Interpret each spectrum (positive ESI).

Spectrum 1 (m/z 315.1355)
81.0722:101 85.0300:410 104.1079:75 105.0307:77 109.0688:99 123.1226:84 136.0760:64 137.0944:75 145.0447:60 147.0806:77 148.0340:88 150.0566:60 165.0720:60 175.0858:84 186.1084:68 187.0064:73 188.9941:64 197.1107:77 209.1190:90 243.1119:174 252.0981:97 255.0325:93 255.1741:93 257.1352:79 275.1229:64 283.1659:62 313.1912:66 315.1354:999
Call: Tentative composition C17H19N2O4+. This scan alone may not settle the call. Elutes at 324 s.

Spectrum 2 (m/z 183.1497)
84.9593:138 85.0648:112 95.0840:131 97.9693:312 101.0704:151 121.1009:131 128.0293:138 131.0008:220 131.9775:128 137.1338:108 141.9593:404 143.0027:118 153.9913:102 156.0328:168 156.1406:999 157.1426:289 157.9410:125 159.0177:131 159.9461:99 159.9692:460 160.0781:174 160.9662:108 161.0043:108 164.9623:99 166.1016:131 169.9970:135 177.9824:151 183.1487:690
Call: The ion is C10H19N2O+. This scan alone may not settle the call. Much of the strong signal is not assigned to this ion. Elutes at 324 s.

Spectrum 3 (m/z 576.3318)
86.0971:121[C5H12N+] 104.1046:229 123.0817:83[C8H11O+] 125.0040:66 184.0738:999[C5H15NO4P+] 213.1032:62 222.9810:78 229.0909:70 255.1092:87 283.1076:106[C13H17NO6+•] 285.0972:70 299.1391:98 301.1211:201[C14H22O5P+] 313.1574:66[C16H26O4P+] 319.1929:66[C19H27O4+] 319.2558:70 335.0492:62 380.3107:81 398.2869:62 398.9322:62 412.0645:70 540.3136:619[C28H47NO7P+ loss of 2 H2O] 541.3096:252 541.4041:70 558.3216:538[C28H49NO8P+ loss of H2O] 560.3279:68 573.2419:78 573.8411:100
Call: Tentatively the lipid PC 20:3;O (C28H50NO9P, [M+H]+). Estimated probability 0.56. Elutes at 325 s.

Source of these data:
Organism or sample type: Homo sapiens
Mass spectrometer: maXis 4G
Preparation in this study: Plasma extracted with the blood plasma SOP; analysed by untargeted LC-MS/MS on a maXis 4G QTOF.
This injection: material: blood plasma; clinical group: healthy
Title: Nobel twin study blood plasma
Accession: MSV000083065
